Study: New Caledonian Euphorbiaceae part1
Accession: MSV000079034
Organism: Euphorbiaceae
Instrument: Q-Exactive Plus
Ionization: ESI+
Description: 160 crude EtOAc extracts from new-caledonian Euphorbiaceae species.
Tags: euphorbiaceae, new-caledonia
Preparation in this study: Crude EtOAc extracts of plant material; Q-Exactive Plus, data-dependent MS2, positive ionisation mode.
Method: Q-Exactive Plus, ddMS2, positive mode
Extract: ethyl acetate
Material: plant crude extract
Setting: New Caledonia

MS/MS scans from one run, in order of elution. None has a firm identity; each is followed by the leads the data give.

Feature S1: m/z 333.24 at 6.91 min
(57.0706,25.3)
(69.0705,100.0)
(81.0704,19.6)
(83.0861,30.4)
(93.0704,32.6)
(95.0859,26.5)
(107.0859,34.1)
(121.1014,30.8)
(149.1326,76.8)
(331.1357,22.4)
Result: Low-mass fragments fit 149.1326 C11H17+, 107.0859 C8H11+, 95.0859 C7H11+, 93.0704 C7H9+, 83.0861 C6H11+, 81.0704 C6H9+, 69.0705 C5H9+, 57.0706 C4H9+.

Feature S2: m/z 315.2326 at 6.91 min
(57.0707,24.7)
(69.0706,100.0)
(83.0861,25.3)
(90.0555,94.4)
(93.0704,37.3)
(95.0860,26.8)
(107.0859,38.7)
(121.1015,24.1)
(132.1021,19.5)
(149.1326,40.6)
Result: Low-mass fragments fit 149.1326 C11H17+, 107.0859 C8H11+, 95.0860 C7H11+, 93.0704 C7H9+, 90.0555 C3H8NO2+, 83.0861 C6H11+, 69.0706 C5H9+, 57.0707 C4H9+.

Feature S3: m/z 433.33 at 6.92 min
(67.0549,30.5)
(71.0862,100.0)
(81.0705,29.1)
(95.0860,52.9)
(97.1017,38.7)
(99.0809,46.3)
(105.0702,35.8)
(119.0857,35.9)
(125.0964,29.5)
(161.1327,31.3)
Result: Low-mass fragments fit 161.1327 C12H17+, 125.0964 C8H13O+, 119.0857 C9H11+, 105.0702 C8H9+, 99.0809 C6H11O+, 97.1017 C7H13+, 95.0860 C7H11+, 81.0705 C6H9+, 71.0862 C5H11+, 67.0549 C5H7+.

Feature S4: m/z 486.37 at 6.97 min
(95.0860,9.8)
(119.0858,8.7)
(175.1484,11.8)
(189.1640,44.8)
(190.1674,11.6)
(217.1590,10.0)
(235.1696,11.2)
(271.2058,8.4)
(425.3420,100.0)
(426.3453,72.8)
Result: Low-mass fragments fit 119.0858 C9H11+, 95.0860 C7H11+.

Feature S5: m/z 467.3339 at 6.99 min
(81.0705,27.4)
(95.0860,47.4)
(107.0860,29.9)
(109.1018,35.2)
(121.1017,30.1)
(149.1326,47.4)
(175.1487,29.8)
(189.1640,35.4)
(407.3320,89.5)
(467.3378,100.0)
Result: Low-mass fragments fit 149.1326 C11H17+, 109.1018 C8H13+, 107.0860 C8H11+, 95.0860 C7H11+, 81.0705 C6H9+.

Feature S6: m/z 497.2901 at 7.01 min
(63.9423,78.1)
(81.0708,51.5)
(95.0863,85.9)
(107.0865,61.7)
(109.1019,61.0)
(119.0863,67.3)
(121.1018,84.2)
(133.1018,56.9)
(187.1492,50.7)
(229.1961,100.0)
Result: Low-mass fragments fit 119.0863 C9H11+, 109.1019 C8H13+, 107.0865 C8H11+, 95.0863 C7H11+, 81.0708 C6H9+.

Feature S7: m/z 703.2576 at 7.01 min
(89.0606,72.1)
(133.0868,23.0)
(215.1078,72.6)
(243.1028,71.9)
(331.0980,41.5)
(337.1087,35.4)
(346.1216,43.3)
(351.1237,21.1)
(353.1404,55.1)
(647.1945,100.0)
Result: Low-mass fragments fit 89.0606 C4H9O2+. Often a marker: 89.0606 (polyethylene glycol unit); isomers are possible.

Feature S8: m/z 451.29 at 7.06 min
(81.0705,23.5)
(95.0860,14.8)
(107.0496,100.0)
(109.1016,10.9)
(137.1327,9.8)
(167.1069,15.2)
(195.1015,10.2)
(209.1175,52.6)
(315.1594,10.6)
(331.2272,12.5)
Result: Low-mass fragments fit 137.1327 C10H17+, 109.1016 C8H13+, 107.0496 C7H7O+, 95.0860 C7H11+, 81.0705 C6H9+.

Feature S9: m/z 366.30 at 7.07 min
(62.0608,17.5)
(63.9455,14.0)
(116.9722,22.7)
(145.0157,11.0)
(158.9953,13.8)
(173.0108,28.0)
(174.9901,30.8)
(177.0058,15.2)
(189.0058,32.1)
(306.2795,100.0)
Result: Low-mass fragments fit 62.0608 C2H8NO+.

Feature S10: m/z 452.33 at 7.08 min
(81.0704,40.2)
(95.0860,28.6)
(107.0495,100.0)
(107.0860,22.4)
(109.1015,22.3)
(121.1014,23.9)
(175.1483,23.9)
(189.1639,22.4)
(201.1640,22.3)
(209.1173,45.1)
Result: Low-mass fragments fit 109.1015 C8H13+, 107.0860 C8H11+, 107.0495 C7H7O+, 95.0860 C7H11+, 81.0704 C6H9+.

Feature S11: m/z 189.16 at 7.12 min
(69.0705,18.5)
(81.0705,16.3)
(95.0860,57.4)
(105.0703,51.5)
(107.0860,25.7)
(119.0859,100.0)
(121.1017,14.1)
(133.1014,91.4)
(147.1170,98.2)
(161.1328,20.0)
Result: Possibly a dimer of the ion at 95.0860. Low-mass fragments fit 95.0860 C7H11+, 81.0705 C6H9+, 69.0705 C5H9+.

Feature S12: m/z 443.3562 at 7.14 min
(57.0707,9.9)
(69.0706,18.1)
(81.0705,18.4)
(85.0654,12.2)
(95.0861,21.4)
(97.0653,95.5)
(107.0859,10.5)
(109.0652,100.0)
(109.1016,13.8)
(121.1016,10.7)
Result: Low-mass fragments fit 109.1016 C8H13+, 109.0652 C7H9O+, 107.0859 C8H11+, 97.0653 C6H9O+, 95.0861 C7H11+, 85.0654 C5H9O+, 81.0705 C6H9+, 69.0706 C5H9+, 57.0707 C4H9+.

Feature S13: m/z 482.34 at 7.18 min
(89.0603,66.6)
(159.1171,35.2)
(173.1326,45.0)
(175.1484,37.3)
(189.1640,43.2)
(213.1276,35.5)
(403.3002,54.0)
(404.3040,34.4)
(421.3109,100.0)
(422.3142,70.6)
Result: Low-mass fragments fit 173.1326 C13H17+, 89.0603 C4H9O2+. Often a marker: 89.0603 (polyethylene glycol unit); isomers are possible.

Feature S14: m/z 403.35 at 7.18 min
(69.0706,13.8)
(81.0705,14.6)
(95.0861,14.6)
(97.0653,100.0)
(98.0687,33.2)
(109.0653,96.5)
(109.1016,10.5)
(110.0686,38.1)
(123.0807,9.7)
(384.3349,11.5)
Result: Low-mass fragments fit 123.0807 C8H11O+, 109.1016 C8H13+, 109.0653 C7H9O+, 97.0653 C6H9O+, 95.0861 C7H11+, 81.0705 C6H9+, 69.0706 C5H9+.

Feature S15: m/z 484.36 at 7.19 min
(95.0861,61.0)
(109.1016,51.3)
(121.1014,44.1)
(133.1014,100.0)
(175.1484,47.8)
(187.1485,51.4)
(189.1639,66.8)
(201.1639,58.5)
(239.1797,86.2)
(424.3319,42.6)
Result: Low-mass fragments fit 109.1016 C8H13+, 95.0861 C7H11+.

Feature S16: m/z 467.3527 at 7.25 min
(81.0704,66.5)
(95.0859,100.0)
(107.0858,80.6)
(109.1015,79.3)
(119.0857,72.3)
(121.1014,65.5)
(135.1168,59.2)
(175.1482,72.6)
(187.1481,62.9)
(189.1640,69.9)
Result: Low-mass fragments fit 119.0857 C9H11+, 109.1015 C8H13+, 107.0858 C8H11+, 95.0859 C7H11+, 81.0704 C6H9+.

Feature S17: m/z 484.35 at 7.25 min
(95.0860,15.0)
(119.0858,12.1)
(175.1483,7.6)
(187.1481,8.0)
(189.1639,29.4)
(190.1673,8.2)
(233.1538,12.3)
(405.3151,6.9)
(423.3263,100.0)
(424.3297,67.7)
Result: The ion is C31H47O4+. Likely class: Prenol lipids. What was isolated is the M+1 isotope of that ion. Estimated probability 0.96.

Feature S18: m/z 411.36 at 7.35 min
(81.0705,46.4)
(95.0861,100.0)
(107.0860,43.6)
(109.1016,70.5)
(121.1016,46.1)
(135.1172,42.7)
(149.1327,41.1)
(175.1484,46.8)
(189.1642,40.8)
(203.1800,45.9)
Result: Low-mass fragments fit 149.1327 C11H17+, 109.1016 C8H13+, 107.0860 C8H11+, 95.0861 C7H11+, 81.0705 C6H9+.

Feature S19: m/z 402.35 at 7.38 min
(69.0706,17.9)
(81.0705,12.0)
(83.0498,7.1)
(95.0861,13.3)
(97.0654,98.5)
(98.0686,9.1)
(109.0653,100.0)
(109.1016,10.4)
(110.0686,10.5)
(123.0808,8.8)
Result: Low-mass fragments fit 123.0808 C8H11O+, 109.1016 C8H13+, 109.0653 C7H9O+, 97.0654 C6H9O+, 95.0861 C7H11+, 83.0498 C5H7O+, 81.0705 C6H9+, 69.0706 C5H9+.

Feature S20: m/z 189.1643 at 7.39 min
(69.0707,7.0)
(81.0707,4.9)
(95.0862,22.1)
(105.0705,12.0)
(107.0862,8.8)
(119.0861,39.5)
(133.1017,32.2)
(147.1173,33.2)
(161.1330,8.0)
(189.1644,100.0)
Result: Possibly a dimer of the ion at 95.0862. Low-mass fragments fit 161.1330 C12H17+, 119.0861 C9H11+, 107.0862 C8H11+, 105.0705 C8H9+, 95.0862 C7H11+, 81.0707 C6H9+, 69.0707 C5H9+.

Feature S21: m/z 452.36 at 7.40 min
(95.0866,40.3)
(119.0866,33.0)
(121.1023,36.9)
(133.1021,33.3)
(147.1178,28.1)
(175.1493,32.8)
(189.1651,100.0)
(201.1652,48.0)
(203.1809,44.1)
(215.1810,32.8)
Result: Likely methyl betulonate, C=C(C)C1CCC2(C(=O)OC)CCC3(C)C(CCC4C5(C)CCC(=O)C(C)(C)C5CCC43C)C12 (C31H48O3, [M+H-H2O]+). Likely class: Prenol lipids. What was isolated is the M+1 isotope of that ion. Estimated probability 0.78.

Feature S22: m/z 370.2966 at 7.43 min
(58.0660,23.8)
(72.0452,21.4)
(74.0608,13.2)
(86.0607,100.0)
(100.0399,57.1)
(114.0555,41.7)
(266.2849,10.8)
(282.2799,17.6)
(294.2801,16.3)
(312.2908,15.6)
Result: Low-mass fragments fit 114.0555 C5H8NO2+, 100.0399 C4H6NO2+, 86.0607 C4H8NO+, 74.0608 C3H8NO+, 72.0452 C3H6NO+, 58.0660 C3H8N+.

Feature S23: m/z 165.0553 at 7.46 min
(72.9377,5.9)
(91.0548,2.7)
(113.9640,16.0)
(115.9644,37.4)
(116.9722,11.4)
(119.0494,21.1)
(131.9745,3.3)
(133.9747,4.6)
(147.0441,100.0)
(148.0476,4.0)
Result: Not annotated.

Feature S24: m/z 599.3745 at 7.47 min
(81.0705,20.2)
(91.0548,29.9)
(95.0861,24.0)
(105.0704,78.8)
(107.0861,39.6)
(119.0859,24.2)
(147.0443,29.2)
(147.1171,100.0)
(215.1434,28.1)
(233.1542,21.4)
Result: Low-mass fragments fit 119.0859 C9H11+, 107.0861 C8H11+, 105.0704 C8H9+, 95.0861 C7H11+, 91.0548 C7H7+, 81.0705 C6H9+. Often a marker: 91.0548 (benzyl or tropylium); isomers are possible.

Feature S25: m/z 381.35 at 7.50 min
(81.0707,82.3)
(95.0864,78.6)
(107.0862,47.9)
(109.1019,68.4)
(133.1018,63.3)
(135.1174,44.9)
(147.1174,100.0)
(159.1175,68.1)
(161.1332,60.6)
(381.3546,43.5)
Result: Low-mass fragments fit 161.1332 C12H17+, 109.1019 C8H13+, 107.0862 C8H11+, 95.0864 C7H11+, 81.0707 C6H9+.

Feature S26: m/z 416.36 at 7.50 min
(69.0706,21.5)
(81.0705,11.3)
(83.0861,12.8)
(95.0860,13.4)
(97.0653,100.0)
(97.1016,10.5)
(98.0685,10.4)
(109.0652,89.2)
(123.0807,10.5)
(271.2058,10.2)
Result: Low-mass fragments fit 123.0807 C8H11O+, 109.0652 C7H9O+, 97.1016 C7H13+, 97.0653 C6H9O+, 95.0860 C7H11+, 83.0861 C6H11+, 81.0705 C6H9+, 69.0706 C5H9+.

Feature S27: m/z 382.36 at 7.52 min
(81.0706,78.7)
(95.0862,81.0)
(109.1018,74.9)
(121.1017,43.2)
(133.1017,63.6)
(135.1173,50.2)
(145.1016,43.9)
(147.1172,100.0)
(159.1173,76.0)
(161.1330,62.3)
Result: Low-mass fragments fit 161.1330 C12H17+, 109.1018 C8H13+, 95.0862 C7H11+, 81.0706 C6H9+.

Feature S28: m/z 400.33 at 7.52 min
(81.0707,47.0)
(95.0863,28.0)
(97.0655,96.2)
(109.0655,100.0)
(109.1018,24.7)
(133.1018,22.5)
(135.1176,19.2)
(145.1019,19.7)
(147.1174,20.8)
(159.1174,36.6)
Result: C27H43O2+; most likely C27H42O2 as [M+H]+. No structure assigned. What was isolated is the M+1 isotope of that ion. Estimated probability 0.75.

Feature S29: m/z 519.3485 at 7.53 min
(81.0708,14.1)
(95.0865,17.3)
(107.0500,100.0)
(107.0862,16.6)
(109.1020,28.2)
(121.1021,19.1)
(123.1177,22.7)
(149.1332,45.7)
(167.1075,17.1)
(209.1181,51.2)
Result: Low-mass fragments fit 167.1075 C10H15O2+, 149.1332 C11H17+, 109.1020 C8H13+, 107.0862 C8H11+, 107.0500 C7H7O+, 95.0865 C7H11+, 81.0708 C6H9+.

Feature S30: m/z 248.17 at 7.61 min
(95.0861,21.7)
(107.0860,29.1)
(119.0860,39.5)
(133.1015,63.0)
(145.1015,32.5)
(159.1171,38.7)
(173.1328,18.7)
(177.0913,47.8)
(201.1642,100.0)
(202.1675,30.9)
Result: Unassigned.

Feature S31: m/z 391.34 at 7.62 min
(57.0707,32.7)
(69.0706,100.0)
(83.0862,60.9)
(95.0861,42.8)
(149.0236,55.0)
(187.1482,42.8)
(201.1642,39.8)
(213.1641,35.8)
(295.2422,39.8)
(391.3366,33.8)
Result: Low-mass fragments fit 95.0861 C7H11+, 83.0862 C6H11+, 69.0706 C5H9+, 57.0707 C4H9+.

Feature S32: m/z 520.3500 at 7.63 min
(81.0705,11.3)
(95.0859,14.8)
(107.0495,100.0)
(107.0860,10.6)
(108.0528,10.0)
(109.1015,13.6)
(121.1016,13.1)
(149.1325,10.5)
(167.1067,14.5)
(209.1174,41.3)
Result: Low-mass fragments fit 149.1325 C11H17+, 109.1015 C8H13+, 107.0860 C8H11+, 107.0495 C7H7O+, 95.0859 C7H11+, 81.0705 C6H9+.

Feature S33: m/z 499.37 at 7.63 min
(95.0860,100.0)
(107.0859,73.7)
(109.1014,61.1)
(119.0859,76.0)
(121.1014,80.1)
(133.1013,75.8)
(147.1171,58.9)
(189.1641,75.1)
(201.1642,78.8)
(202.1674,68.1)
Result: Low-mass fragments fit 119.0859 C9H11+, 109.1014 C8H13+, 107.0859 C8H11+, 95.0860 C7H11+.

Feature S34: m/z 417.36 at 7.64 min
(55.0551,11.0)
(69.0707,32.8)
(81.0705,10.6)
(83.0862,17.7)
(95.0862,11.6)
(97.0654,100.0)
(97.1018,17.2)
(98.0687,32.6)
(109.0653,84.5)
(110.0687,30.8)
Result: Low-mass fragments fit 109.0653 C7H9O+, 97.1018 C7H13+, 97.0654 C6H9O+, 95.0862 C7H11+, 83.0862 C6H11+, 81.0705 C6H9+, 69.0707 C5H9+, 55.0551 C4H7+.
